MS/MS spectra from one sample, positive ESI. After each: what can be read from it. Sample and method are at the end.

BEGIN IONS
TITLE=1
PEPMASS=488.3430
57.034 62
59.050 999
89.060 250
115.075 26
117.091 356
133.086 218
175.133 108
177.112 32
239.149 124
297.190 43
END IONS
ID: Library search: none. No formula scored well. By mass alone: 133.086 C6H13O3+, 117.091 C6H13O2+, 89.060 C4H9O2+, 59.050 C3H7O+. Retention 3.5 min.

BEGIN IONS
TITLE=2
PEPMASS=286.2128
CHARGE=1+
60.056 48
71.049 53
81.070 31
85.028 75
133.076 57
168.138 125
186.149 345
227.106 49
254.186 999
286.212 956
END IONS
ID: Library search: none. Candidate ion formulas, none certain: C14H28N3O3+ (score 0.76, explains 81%). If right, neutral C14H27N3O3, [M+H]+. Under C14H28N3O3+: assigned ions: 254.186 C13H24N3O2+, 186.149 C10H20NO2+, 168.138 C10H18NO+, 133.076 C8H9N2+, 85.028 C4H5O2+, 71.049 C4H7O+. Neutral losses: CH4O to 254.186. Retention 3.6 min.

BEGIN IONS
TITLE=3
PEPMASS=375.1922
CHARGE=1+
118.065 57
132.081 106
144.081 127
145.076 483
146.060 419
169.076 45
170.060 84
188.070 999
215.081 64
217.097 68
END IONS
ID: Tentative composition C20H27N2O5+. Retention 3.6 min.
Structure candidates for C20H26N2O5 [M+H]+, most likely first: O=C(O)CCCCCCCC(=O)NC(Cc1c[nH]c2ccccc12)C(=O)O (in silico), p=0.14; something else, p=0.86
Peak assignments: 118.065 C8H8N+; 132.081 C9H10N+; 144.081 C10H10N+; 145.076 C9H9N2+; 146.060 C9H8NO+; 169.076 C11H9N2+; 170.060 C11H8NO+; 188.070 C11H10NO2+ (C9H17NO3 lost); 215.081 C12H11N2O2+ (C8H16O3 lost); 217.097 C12H13N2O2+ (C8H14O3 lost)

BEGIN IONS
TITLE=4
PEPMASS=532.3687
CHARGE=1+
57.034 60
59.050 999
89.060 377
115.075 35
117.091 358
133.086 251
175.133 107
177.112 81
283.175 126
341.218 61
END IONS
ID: Tentative composition C24H54NO11+. The call may need more than this one scan. Retention 3.6 min.
Peak assignments: 57.034 C3H5O+; 59.050 C3H7O+; 89.060 C4H9O2+; 117.091 C6H13O2+; 133.086 C6H13O3+; 175.133 C9H19O3+; 177.112 C8H17O4+; 283.175 C12H27O7+

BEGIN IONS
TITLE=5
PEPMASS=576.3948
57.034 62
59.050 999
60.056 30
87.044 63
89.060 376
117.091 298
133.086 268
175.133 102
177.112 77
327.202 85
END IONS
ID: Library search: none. No formula scored well. By mass alone: 133.086 C6H13O3+, 117.091 C6H13O2+, 89.060 C4H9O2+, 87.044 C4H7O2+, 59.050 C3H7O+, 57.034 C3H5O+. Retention 3.7 min.

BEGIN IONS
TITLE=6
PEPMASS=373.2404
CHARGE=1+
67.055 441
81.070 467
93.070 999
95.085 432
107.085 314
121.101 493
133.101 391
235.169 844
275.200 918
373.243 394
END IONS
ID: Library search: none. Candidate ion formulas, none certain: C20H37O4S+ (score 0.62, explains 100%). If right, neutral C20H36O4S, [M+H]+. Under C20H37O4S+: peaks explained: 275.200 C18H27O2+, 235.169 C15H23O2+, 133.101 C10H13+, 121.101 C9H13+, 107.085 C8H11+, 95.085 C7H11+, 93.070 C7H9+, 81.070 C6H9+, 67.055 C5H7+. Retention 3.7 min.

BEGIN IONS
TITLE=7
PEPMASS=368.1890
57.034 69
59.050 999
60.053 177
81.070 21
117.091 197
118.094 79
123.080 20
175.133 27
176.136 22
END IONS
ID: Tentative composition C19H30NO4S+. The call may need more than this one scan. Retention 3.8 min.
Peak assignments: 57.034 C3H5O+; 59.050 C3H7O+; 117.091 C6H13O2+

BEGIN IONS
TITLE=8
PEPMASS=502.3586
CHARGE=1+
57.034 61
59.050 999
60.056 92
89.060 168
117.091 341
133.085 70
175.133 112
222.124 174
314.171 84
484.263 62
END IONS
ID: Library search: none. No formula scored well. By mass alone: 133.085 C6H13O3+, 117.091 C6H13O2+, 89.060 C4H9O2+, 59.050 C3H7O+. Retention 3.8 min.

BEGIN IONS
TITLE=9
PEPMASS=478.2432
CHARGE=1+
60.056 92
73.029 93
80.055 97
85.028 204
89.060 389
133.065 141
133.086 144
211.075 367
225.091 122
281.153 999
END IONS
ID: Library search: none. Candidate ion formulas, none certain: C25H36NO8+ (score 0.73, explains 79%). Under C25H36NO8+: assigned ions: 281.153 C19H21O2+, 225.091 C15H13O2+, 211.075 C14H11O2+, 133.086 C6H13O3+, 133.065 C9H9O+, 89.060 C4H9O2+, 85.028 C4H5O2+, 73.029 C3H5O2+. Retention 3.8 min.

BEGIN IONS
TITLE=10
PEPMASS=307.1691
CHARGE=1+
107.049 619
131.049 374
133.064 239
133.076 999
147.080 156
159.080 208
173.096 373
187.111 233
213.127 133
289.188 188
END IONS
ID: Ion formula C21H23O2+; adduct and structure open. A better scan would help confirm this. Retention 3.9 min.
Peak assignments: 107.049 C7H7O+; 131.049 C9H7O+ (C12H16O lost); 133.064 C9H9O+ (C12H14O lost); 147.080 C10H11O+ (C11H12O lost); 159.080 C11H11O+ (C10H12O lost); 173.096 C12H13O+ (C9H10O lost); 187.111 C13H15O+ (C8H8O lost); 213.127 C15H17O+ (C6H6O lost)

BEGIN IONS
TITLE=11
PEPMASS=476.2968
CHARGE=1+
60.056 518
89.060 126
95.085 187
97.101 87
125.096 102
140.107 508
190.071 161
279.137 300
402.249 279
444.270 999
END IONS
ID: Likely formula C22H41N3O8 ([M+H]+, ion C22H42N3O8+). Retention 3.9 min.
Peak assignments: 89.060 C4H9O2+; 95.085 C7H11+; 97.101 C7H13+; 125.096 C8H13O+; 140.107 C8H14NO+; 190.071 C7H12NO5+; 402.249 C20H36NO7+ (C2H6N2O lost); 444.270 C21H38N3O7+ (CH4O lost)

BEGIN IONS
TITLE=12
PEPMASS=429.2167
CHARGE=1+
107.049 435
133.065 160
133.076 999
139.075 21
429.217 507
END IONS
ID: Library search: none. Candidate ion formulas, none certain: C27H29N2O3+ (score 0.88, explains 100%); C19H33N4O5S+ (score 0.10, explains 100%). If right, neutral C27H28N2O3, [M+H]+. Under C27H29N2O3+: peaks explained: 133.076 C8H9N2+, 133.065 C9H9O+, 107.049 C7H7O+. Retention 4.0 min.

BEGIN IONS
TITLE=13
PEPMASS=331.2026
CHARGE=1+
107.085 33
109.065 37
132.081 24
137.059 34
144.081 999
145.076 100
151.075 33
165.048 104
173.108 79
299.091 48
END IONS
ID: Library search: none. No formula scored well. By mass alone: 173.108 C11H13N2+, 145.076 C9H9N2+, 144.081 C10H10N+. Retention 4.1 min.

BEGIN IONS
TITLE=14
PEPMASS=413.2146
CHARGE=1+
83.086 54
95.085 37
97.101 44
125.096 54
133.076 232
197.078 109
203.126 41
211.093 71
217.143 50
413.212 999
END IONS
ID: Likely formula C19H34O8 ([M+Na]+, ion C19H34NaO8+). Likely class: Fatty Acyls. A better scan would help confirm this. Retention 4.1 min.
Peak assignments: 83.086 C6H11+; 95.085 C7H11+; 97.101 C7H13+; 125.096 C8H13O+; 197.078 C8H14NaO4+; 211.093 C9H16NaO4+; 217.143 C11H21O4+ (C8H13NaO4 lost); 413.212 C19H34NaO8+ precursor

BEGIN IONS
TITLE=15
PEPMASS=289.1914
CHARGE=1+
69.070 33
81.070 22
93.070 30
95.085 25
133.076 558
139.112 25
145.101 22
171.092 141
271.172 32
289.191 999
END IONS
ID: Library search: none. Candidate ion formulas, none certain: C17H25N2O2+ (score 0.25, explains 92%). By mass alone: 171.092 C11H11N2+, 133.076 C8H9N2+, 93.070 C7H9+, 69.070 C5H9+. Retention 4.2 min.

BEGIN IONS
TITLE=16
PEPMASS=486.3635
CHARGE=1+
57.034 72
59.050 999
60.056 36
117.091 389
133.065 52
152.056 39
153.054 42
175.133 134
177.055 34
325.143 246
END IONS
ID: Tentative composition C23H52NO9+. Retention 4.3 min.
Structure candidates for C23H48O9 [M+NH4]+, most likely first: CC(CO)OCC(C)OCC(C)OCC(C)OCC(C)OCC(C)OCC(C)OCCO (in silico), p=0.11; CC(O)COC(C)COC(C)COC(C)COC(C)COC(C)COC(C)COCCO (in silico), p=0.03; something else, p=0.86
Peak assignments: 57.034 C3H5O+; 59.050 C3H7O+; 117.091 C6H13O2+; 133.065 C9H9O+; 153.054 C8H9O3+; 175.133 C9H19O3+

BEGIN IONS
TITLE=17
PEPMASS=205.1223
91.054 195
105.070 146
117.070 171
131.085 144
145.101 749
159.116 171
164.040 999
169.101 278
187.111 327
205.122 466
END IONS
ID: Ion formula C13H17O2+; adduct and structure open. Retention 4.3 min.
Structure candidates for C13H16O2 [M+H]+, most likely first: 8a-prop-2-enyl-3,4,7,8-tetrahydro-2H-naphthalene-1,6-dione, C=CCC12CCC(=O)C=C1CCCC2=O, p=0.18; something else, p=0.82
Peak assignments: 91.054 C7H7+ (C6H10O2 lost); 105.070 C8H9+ (C5H8O2 lost); 117.070 C9H9+ (C4H8O2 lost); 131.085 C10H11+ (C3H6O2 lost); 145.101 C11H13+ (C2H4O2 lost); 159.116 C12H15+ (CH2O2 lost); 169.101 C13H13+ (2 H2O lost); 187.111 C13H15O+ (H2O lost); 205.122 C13H17O2+ precursor

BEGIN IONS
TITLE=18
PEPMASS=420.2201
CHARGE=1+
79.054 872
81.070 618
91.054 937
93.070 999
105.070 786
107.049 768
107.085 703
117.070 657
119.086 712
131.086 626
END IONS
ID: Tentative composition C23H34NO4S+. Retention 4.5 min.
Peak assignments: 79.054 C6H7+; 81.070 C6H9+; 91.054 C7H7+; 93.070 C7H9+; 105.070 C8H9+; 107.049 C7H7O+; 107.085 C8H11+; 117.070 C9H9+; 119.086 C9H11+; 131.086 C10H11+

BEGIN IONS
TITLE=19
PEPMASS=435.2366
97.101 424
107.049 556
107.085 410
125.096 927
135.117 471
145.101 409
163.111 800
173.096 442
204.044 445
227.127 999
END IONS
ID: Tentative composition C22H36NaO7+. This ion alone may not settle the call. Retention 4.6 min.
Peak assignments: 97.101 C7H13+; 107.049 C7H7O+; 107.085 C8H11+; 125.096 C8H13O+; 135.117 C10H15+; 145.101 C11H13+; 163.111 C11H15O+; 173.096 C12H13O+; 227.127 C12H19O4+

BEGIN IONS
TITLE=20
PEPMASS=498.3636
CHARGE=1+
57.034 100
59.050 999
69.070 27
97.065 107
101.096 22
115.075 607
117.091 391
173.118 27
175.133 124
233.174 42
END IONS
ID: Likely formula C24H48O9 ([M+NH4]+, ion C24H52NO9+). Likely class: Organooxygen compounds. Retention 4.7 min.
Peak assignments: 57.034 C3H5O+; 59.050 C3H7O+; 97.065 C6H9O+; 115.075 C6H11O2+; 117.091 C6H13O2+; 175.133 C9H19O3+; 233.174 C12H25O4+

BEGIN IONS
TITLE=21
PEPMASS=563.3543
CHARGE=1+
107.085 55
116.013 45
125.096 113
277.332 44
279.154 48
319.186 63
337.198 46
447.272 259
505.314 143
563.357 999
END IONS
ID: Likely formula C30H52O8 ([M+Na]+, ion C30H52NaO8+). A better scan would help confirm this. Retention 5.1 min.
Structure candidates for C30H52O8 [M+Na]+, most likely first: CC(C)(O)C=CCC(C)(O)C1CCC(C)(C2CCC(C3(C)CCC(C(C)(O)CC=CC(C)(C)OO)O3)O2)O1, p=0.17; something else, p=0.83
Peak assignments: 107.085 C8H11+; 125.096 C8H13O+; 337.198 C17H30NaO5+; 447.272 C24H40NaO6+ (C6H12O2 lost); 505.314 C27H46NaO7+ (C3H6O lost); 563.357 C30H52NaO8+ precursor

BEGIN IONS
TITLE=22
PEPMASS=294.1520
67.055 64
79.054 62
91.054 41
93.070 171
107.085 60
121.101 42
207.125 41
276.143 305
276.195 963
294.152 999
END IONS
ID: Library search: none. No formula scored well. By mass alone: 107.085 C8H11+, 93.070 C7H9+, 79.054 C6H7+, 67.055 C5H7+. Retention 5.1 min.

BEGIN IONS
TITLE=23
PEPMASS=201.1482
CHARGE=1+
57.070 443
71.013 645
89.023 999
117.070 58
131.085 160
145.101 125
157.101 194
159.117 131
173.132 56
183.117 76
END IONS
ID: Likely formula C11H20O3 ([M+H]+, ion C11H21O3+). Retention 5.1 min.
Structure candidates for C11H20O3 [M+H]+, most likely first: octyl 3-oxopropanoate, CCCCCCCCOC(=O)CC=O, p=0.11; butyl 3-butoxyprop-2-enoate, CCCCOC=CC(=O)OCCCC, p=0.09; something else, p=0.80
Peak assignments: 57.070 C4H9+ (C7H12O3 lost); 71.013 C3H3O2+ (C8H18O lost); 89.023 C3H5O3+ (C8H16 lost); 117.070 C9H9+ (C2H12O3 lost); 131.085 C10H11+ (CH10O3 lost)

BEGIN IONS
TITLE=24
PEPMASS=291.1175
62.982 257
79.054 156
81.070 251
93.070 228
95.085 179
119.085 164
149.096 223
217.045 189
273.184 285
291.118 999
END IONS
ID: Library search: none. No formula scored well. By mass alone: 149.096 C10H13O+, 119.085 C9H11+, 95.085 C7H11+, 93.070 C7H9+, 81.070 C6H9+, 79.054 C6H7+. Retention 5.1 min.

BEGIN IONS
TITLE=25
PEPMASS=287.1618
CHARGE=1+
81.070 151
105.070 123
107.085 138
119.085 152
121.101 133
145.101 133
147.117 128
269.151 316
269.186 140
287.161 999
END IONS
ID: Tentative composition C16H24NaO3+. Retention 5.3 min.
Peak assignments: 81.070 C6H9+; 105.070 C8H9+ (C8H15NaO3 lost); 107.085 C8H11+ (C8H13NaO3 lost); 119.085 C9H11+ (C7H13NaO3 lost); 121.101 C9H13+ (C7H11NaO3 lost); 145.101 C11H13+ (C5H11NaO3 lost); 147.117 C11H15+ (C5H9NaO3 lost); 269.151 C16H22NaO2+ (H2O lost); 287.161 C16H24NaO3+ precursor

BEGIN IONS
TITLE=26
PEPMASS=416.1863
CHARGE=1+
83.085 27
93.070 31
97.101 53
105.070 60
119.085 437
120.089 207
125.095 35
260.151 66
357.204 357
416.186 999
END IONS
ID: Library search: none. No formula scored well. By mass alone: 119.085 C9H11+, 105.070 C8H9+, 97.101 C7H13+, 93.070 C7H9+, 83.085 C6H11+. Retention 5.3 min.

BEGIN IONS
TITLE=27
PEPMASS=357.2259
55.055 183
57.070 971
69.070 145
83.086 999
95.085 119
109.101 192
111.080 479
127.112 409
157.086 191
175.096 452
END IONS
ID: Tentative composition C19H33O6+. Retention 5.7 min.
Peak assignments: 55.055 C4H7+; 57.070 C4H9+; 69.070 C5H9+; 83.086 C6H11+; 95.085 C7H11+; 109.101 C8H13+; 111.080 C7H11O+; 127.112 C8H15O+; 157.086 C8H13O3+; 175.096 C8H15O4+ (C11H18O2 lost)

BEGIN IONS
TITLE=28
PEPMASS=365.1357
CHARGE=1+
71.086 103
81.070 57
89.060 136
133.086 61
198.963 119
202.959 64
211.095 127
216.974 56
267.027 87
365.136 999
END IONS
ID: Likely formula C20H22O5 ([M+Na]+, ion C20H22NaO5+). Retention 5.7 min.
Peak assignments: 71.086 C5H11+; 81.070 C6H9+; 211.095 C9H16NaO4+ (C11H6O lost); 365.136 C20H22NaO5+ precursor

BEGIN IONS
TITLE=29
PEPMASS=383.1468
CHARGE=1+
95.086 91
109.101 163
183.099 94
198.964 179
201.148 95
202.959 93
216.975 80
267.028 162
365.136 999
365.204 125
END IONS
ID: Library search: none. No formula scored well. Neutral losses: H2O to 365.136. By mass alone: 109.101 C8H13+, 95.086 C7H11+. Retention 5.7 min.

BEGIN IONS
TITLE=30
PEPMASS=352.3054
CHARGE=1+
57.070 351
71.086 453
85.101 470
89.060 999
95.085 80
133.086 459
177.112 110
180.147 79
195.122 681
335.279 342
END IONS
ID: [M+NH4]+ of C18H38O5; a weak lead is 2-[2-[2-(2-decoxyethoxy)ethoxy]ethoxy]ethanol, CCCCCCCCCCOCCOCCOCCOCCO or something close to it. Likely class: Organooxygen compounds. Retention 6.1 min.
Structure candidates for C18H38O5 [M+NH4]+, most likely first: 2-[2-[2-(2-decoxyethoxy)ethoxy]ethoxy]ethanol, CCCCCCCCCCOCCOCCOCCOCCO, p=0.56; 2-[2-[2-[2-(8-methylnonoxy)ethoxy]ethoxy]ethoxy]ethanol, CC(C)CCCCCCCOCCOCCOCCOCCO, p=0.08; something else, p=0.36
Peak assignments: 57.070 C4H9+; 71.086 C5H11+; 85.101 C6H13+; 95.085 C7H11+; 195.122 C8H19O5+ (C10H23N lost); 335.279 C18H39O5+ (NH3 lost)

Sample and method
Source given for the study: environmental samples
Instrument: Q Exactive
Method: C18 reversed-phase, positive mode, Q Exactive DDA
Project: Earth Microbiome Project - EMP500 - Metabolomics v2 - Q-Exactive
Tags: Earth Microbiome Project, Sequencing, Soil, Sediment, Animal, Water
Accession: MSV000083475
